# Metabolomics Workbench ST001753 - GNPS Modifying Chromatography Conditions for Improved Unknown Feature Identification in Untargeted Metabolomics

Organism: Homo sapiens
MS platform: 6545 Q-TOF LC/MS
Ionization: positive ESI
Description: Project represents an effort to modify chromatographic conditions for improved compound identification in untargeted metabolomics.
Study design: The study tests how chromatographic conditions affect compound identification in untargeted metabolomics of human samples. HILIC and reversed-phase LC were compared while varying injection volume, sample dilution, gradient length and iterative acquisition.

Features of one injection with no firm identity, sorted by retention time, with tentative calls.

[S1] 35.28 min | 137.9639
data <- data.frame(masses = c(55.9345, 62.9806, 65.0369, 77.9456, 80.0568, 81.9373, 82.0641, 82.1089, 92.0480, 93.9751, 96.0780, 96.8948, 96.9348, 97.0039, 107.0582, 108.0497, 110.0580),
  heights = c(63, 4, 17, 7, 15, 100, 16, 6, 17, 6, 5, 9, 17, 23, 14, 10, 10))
Likely inorganic or metal-containing ion. This scan alone may not settle the call.

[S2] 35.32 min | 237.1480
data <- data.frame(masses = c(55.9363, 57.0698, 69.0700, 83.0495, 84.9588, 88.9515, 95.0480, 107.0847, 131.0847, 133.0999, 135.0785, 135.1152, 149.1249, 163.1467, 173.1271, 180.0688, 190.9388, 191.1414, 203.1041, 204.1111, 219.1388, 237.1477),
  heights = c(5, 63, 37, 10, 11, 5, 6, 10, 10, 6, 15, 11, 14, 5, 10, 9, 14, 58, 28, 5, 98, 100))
Ion formula C14H21O3+; adduct and structure open.

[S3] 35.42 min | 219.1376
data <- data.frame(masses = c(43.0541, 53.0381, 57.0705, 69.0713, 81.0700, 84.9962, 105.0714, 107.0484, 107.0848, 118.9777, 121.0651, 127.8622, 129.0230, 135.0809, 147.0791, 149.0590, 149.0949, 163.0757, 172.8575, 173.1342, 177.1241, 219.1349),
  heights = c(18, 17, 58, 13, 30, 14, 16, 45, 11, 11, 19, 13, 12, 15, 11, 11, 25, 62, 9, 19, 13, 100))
Losses from the precursor: C4H8 to 163.0757. Ranked ion formulas (unconfirmed): C14H19O2+ (63% of fragment height). If C14H19O2+: fragments: 163.0757 C10H11O2+, 149.0949 C10H13O+, 149.0590 C9H9O2+, 147.0791 C10H11O+, 135.0809 C9H11O+, 121.0651 C8H9O+, 107.0848 C8H11+, 107.0484 C7H7O+, 81.0700 C6H9+, 57.0705 C4H9+, 53.0381 C4H5+, 43.0541 C3H7+. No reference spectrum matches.

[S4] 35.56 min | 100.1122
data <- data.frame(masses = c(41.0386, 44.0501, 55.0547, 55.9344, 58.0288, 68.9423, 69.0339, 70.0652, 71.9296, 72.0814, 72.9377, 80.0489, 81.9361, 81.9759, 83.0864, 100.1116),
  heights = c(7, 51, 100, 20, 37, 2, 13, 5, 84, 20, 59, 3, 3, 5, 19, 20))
Ion C6H14N+, likely [M+H]+ of C6H13N; structure open.

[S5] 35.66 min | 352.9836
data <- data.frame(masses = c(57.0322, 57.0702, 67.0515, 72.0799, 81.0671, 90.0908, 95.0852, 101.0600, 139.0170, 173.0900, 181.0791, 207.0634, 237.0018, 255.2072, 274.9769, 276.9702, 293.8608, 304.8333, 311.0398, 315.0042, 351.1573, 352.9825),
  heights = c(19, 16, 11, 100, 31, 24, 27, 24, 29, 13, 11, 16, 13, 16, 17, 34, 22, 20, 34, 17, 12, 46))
Low-mass fragments fit 101.0600 C5H9O2+, 95.0852 C7H11+, 90.0908 C4H12NO+, 72.0799 C4H10N+, 57.0702 C4H9+. No confident formula. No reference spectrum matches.

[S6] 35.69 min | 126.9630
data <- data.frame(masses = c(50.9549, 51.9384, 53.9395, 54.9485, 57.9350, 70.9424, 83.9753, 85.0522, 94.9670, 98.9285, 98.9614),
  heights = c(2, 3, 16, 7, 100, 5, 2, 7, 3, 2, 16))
Likely inorganic or metal-containing ion.

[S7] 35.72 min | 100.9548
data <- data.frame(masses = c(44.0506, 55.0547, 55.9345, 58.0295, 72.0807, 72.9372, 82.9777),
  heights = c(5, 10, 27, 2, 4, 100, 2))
Losses from the precursor: CH3NO to 55.9345. No confident formula. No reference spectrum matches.

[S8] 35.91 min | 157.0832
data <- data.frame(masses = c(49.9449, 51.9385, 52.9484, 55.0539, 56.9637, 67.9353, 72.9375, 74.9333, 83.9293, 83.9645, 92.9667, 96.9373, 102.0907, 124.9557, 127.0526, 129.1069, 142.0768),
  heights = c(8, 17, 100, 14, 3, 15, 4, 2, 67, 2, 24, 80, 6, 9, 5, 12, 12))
Likely inorganic or metal-containing ion.

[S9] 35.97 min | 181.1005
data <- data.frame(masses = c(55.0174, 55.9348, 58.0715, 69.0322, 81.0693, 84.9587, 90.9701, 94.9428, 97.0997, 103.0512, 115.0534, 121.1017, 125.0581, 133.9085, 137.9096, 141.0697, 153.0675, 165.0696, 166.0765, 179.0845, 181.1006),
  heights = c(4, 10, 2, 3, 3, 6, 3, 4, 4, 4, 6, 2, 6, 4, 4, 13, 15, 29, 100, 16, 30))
Ion formula probably C14H13+. This scan alone may not settle the call.
Peak formulas, by exact mass: 115.0534 C9H7+ (loss of C5H6) | 141.0697 C11H9+ (loss of C3H4) | 165.0696 C13H9+ (loss of CH4) | 166.0765 C13H10+• | 181.1006 precursor

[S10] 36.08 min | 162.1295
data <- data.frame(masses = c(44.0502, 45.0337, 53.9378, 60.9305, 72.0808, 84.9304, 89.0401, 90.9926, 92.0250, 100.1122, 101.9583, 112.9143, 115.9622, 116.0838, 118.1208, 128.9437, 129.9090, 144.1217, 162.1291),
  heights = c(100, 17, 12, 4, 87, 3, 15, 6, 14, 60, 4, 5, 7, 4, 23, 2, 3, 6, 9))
Low-mass fragments fit 100.1122 C6H14N+, 72.0808 C4H10N+, 44.0502 C2H6N+. No confident formula. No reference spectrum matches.

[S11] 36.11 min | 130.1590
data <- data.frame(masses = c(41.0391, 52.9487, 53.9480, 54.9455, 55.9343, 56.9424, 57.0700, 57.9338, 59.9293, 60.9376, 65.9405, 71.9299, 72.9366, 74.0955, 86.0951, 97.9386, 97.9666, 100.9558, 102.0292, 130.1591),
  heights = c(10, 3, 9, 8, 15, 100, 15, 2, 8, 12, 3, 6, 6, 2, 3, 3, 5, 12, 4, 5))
Ion formula C8H20N+; adduct and structure open. This scan alone may not settle the call. Much of the strong signal is not assigned to this ion.

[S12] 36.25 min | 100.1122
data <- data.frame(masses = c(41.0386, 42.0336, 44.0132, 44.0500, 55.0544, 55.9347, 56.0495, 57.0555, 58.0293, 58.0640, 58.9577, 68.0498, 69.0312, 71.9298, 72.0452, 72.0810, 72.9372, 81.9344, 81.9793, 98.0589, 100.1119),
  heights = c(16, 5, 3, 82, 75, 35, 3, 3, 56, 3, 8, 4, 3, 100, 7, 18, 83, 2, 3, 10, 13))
Ion C6H14N+, likely [M+H]+ of C6H13N; structure open. Much of the strong signal is not assigned to this ion.

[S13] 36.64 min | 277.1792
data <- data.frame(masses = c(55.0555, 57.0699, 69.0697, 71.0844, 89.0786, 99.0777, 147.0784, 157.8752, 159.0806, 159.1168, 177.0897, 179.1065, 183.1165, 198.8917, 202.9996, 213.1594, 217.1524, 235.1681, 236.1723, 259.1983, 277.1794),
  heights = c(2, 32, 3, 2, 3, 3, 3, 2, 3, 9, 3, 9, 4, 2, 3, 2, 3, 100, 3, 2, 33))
Ion C17H25O3+, likely [M+H]+ of C17H24O3; structure open.
Structure candidates for C17H24O3 [M+H]+, most likely first: 0.10 (2,6-ditert-butyl-4-formylphenyl) acetate, CC(=O)Oc1c(C(C)(C)C)cc(C=O)cc1C(C)(C)C | 0.04 (3,6-ditert-butyl-2-formylphenyl) acetate, CC(=O)Oc1c(C(C)(C)C)ccc(C(C)(C)C)c1C=O | 0.04 C=C1C(C2C(CCC(C)=O)C2(C)C)=CCC1OC(C)=O | 0.82 something else
Peak formulas, by exact mass: 57.0699 C4H9+ | 159.1168 C12H15+ | 179.1065 C11H15O2+ (loss of C6H10O) | 183.1165 C14H15+ (loss of C3H10O3) | 235.1681 C15H23O2+ (loss of C2H2O) | 277.1794 precursor

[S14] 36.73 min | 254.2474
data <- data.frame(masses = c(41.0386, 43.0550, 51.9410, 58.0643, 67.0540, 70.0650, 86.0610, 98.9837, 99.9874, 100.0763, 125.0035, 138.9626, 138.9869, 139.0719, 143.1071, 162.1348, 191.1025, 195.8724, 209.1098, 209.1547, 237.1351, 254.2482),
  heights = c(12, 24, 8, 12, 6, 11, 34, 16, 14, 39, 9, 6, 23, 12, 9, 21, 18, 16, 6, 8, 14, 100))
Ion formula probably C16H32NO+.

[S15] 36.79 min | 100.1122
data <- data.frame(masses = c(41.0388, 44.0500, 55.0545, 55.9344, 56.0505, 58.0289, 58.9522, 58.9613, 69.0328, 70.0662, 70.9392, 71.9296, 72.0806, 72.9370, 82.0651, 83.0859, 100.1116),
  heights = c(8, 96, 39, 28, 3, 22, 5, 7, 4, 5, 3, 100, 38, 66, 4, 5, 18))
Ion C6H14N+, likely [M+H]+ of C6H13N; structure open.
